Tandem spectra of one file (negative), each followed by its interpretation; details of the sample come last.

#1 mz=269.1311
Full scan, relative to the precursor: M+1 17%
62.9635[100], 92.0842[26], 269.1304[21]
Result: Ion C14H22O3P-, likely [M-H]- of C14H23O3P; structure open. Estimated probability 0.71. Retention time: 13.7 min. Collision energy 40.

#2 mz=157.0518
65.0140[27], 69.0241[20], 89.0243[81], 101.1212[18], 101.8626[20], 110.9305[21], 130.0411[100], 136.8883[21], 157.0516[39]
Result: Precursor loses HCN to 130.0411. Retention time: 13.8 min. Collision energy 40.

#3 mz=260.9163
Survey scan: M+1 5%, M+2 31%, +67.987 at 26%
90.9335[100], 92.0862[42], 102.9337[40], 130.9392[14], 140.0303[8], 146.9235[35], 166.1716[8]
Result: Reads as inorganic or metal-containing ion. Estimated probability 0.80. Retention time: 13.8 min. Collision energy 40.

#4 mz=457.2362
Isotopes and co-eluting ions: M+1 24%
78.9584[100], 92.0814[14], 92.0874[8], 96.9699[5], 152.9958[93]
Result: Assigned ions: 152.9958 C3H6O5P-, 96.9699 H2O4P-, 78.9584 O3P-. A weak lead: LPA 20:4, C23H39O7P, [M-H]-. Estimated probability 0.59. Retention time: 13.8 min. Collision energy 40.

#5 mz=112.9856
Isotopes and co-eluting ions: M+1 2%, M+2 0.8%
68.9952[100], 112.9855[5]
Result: Likely Trifluoroacetic acid, O=C(O)C(F)(F)F (C2HF3O2, [M-H]-). This scan alone may not settle the call. Estimated probability 0.77. Retention time: 13.8 min. Collision energy 40.
Ranked candidates for C2HF3O2 [M-H]-: Trifluoroacetic acid, O=C(O)C(F)(F)F 0.77 | something else 0.23

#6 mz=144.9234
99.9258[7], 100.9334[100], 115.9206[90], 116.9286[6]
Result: Reads as inorganic or metal-containing ion. Estimated probability 0.80. Retention time: 13.8 min. Collision energy 40.

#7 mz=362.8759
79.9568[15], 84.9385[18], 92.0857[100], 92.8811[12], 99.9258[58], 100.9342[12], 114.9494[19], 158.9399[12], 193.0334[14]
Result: Reads as inorganic or metal-containing ion. Estimated probability 0.80. Retention time: 13.8 min. Collision energy 40.

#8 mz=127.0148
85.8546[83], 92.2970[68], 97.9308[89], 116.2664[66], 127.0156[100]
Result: Composition C4H3N2O3-; not identified further. This scan alone may not settle the call. Some main peaks are unassigned, so the spectrum may be mixed. Retention time: 13.8 min. Collision energy 40.

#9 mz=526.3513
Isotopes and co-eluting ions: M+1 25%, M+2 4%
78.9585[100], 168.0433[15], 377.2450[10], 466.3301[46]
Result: Fragment formulas: 466.3301 C23H49NO6P-, 78.9585 O3P-. A weak lead: LPC O-16:0, C24H52NO6P, [M+HCOO]-. Estimated probability 0.56. Retention time: 13.8 min. Collision energy 40.

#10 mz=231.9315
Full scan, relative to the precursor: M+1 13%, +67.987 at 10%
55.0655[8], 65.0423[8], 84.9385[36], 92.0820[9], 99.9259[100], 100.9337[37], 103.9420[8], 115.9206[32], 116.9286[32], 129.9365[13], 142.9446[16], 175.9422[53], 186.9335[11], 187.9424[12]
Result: Reads as inorganic or metal-containing ion. Estimated probability 0.80. Retention time: 13.8 min. Collision energy 40.

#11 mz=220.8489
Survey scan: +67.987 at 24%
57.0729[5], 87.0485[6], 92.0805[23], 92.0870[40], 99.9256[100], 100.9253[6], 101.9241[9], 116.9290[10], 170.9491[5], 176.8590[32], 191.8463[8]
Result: Reads as inorganic or metal-containing ion. Estimated probability 0.80. Retention time: 13.9 min. Collision energy 40.

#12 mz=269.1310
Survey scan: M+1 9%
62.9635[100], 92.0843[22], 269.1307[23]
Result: Best ion formula, uncertain: C14H22O3P-. Estimated probability 0.52. Retention time: 13.9 min. Collision energy 40.

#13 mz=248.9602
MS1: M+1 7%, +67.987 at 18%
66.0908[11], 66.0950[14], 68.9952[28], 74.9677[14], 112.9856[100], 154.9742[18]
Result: Reads as inorganic or metal-containing ion. Estimated probability 0.80. Retention time: 13.9 min. Collision energy 40.

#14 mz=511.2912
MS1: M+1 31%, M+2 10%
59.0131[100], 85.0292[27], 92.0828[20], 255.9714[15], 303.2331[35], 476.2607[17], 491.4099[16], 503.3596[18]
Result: Best ion formula, uncertain: C27H43O9-. Estimated probability 0.51. Retention time: 14.0 min. Collision energy 40.

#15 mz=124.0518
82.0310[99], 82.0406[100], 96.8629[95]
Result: Best ion formula, uncertain: C5H6N3O-. This scan alone may not settle the call. The spectrum may be mixed. Retention time: 14.0 min. Collision energy 40.

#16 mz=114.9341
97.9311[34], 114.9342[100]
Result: Reads as inorganic or metal-containing ion. This scan alone may not settle the call. Estimated probability 0.78. Retention time: 14.0 min. Collision energy 40.

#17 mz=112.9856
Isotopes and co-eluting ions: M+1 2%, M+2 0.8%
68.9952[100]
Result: Tentatively Trifluoroacetic acid, O=C(O)C(F)(F)F or a related isomer (C2HF3O2, [M-H]-). Class: Carboxylic acids and derivatives. Estimated probability 0.51. Retention time: 14.0 min. Collision energy 40.
Ranked candidates for C2HF3O2 [M-H]-: Trifluoroacetic acid, O=C(O)C(F)(F)F 0.48 | something else 0.52

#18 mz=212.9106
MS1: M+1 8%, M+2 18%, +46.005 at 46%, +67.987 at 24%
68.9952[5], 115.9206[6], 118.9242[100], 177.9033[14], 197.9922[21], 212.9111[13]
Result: Reads as inorganic or metal-containing ion. Estimated probability 0.80. Retention time: 14.0 min. Collision energy 40.

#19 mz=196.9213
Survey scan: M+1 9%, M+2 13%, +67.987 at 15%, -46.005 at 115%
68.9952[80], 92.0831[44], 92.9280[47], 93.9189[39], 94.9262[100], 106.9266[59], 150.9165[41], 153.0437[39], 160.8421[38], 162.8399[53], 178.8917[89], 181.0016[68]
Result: Reads as inorganic or metal-containing ion. This scan alone may not settle the call. Estimated probability 0.78. Retention time: 14.0 min. Collision energy 40.

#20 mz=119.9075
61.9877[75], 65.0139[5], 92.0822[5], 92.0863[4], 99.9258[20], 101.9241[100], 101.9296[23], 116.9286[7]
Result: Reads as inorganic or metal-containing ion. Estimated probability 0.80. Retention time: 14.1 min. Collision energy 40.

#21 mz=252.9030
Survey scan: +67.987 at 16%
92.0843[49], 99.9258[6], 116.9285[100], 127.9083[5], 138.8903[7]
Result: Reads as inorganic or metal-containing ion. Estimated probability 0.80. Retention time: 14.1 min. Collision energy 40.

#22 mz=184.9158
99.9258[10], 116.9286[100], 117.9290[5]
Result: Reads as inorganic or metal-containing ion. Estimated probability 0.80. Retention time: 14.1 min. Collision energy 40.

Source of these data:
Species: Canis lupus familiaris
Acquired on: Thermo Q Exactive Orbitrap
Sample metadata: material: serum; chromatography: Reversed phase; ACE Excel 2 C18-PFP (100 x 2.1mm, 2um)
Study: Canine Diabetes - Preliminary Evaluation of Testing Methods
